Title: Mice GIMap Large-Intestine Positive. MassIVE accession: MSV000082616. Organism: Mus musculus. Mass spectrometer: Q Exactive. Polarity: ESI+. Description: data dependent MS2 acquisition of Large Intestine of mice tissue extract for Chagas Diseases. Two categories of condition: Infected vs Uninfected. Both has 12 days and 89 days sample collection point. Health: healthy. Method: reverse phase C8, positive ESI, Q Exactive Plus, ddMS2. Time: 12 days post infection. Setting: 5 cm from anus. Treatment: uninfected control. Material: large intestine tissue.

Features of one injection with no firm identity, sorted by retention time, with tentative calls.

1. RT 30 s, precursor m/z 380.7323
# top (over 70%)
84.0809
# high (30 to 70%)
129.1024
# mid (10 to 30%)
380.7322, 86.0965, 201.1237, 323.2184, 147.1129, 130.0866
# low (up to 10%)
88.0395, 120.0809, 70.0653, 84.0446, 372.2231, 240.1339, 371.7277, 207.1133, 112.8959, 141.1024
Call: Small ions: 147.1129 C6H15N2O2+, 130.0866 C6H12NO2+, 129.1024 C6H13N2O+, 120.0809 C8H10N+, 88.0395 C3H6NO2+, 86.0965 C5H12N+, 84.0809 C5H10N+, 84.0446 C4H6NO+, 70.0653 C4H8N+.

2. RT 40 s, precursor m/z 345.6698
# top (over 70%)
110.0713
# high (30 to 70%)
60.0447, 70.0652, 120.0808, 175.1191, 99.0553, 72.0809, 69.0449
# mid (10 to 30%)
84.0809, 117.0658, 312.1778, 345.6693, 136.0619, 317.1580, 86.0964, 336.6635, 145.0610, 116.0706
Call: Small ions: 145.0610 C5H9N2O3+, 136.0619 C5H6N5+, 120.0808 C8H10N+, 117.0658 C4H9N2O2+, 116.0706 C5H10NO2+, 110.0713 C5H8N3+, 99.0553 C4H7N2O+, 86.0964 C5H12N+, 84.0809 C5H10N+, 72.0809 C4H10N+, 70.0652 C4H8N+, 69.0449 C3H5N2+, 60.0447 C2H6NO+.

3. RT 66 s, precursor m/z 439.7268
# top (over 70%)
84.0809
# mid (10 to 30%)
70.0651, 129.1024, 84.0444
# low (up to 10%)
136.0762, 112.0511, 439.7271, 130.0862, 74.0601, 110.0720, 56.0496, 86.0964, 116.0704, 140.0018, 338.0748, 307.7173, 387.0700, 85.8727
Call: Small ions: 136.0762 C8H10NO+, 130.0862 C6H12NO2+, 129.1024 C6H13N2O+, 84.0809 C5H10N+, 84.0444 C4H6NO+, 74.0601 C3H8NO+, 70.0651 C4H8N+.

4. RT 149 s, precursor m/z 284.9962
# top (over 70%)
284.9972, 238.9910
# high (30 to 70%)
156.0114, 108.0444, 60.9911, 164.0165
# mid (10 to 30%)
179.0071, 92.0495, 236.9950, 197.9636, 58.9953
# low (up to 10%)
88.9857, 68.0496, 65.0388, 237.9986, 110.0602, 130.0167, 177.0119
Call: Precursor loses CH2O2 to 238.9910. Small ions: 68.0496 C4H6N+, 65.0388 C5H5+.

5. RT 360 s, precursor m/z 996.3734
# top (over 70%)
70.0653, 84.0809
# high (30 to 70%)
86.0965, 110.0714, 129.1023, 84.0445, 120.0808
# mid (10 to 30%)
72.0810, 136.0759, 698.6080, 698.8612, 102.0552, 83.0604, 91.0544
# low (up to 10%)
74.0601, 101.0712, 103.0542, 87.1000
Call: Small ions: 136.0759 C8H10NO+, 129.1023 C6H13N2O+, 120.0808 C8H10N+, 110.0714 C5H8N3+, 102.0552 C4H8NO2+, 101.0712 C4H9N2O+, 91.0544 C7H7+, 86.0965 C5H12N+, 84.0809 C5H10N+, 84.0445 C4H6NO+, 83.0604 C4H7N2+, 74.0601 C3H8NO+, 72.0810 C4H10N+, 70.0653 C4H8N+.
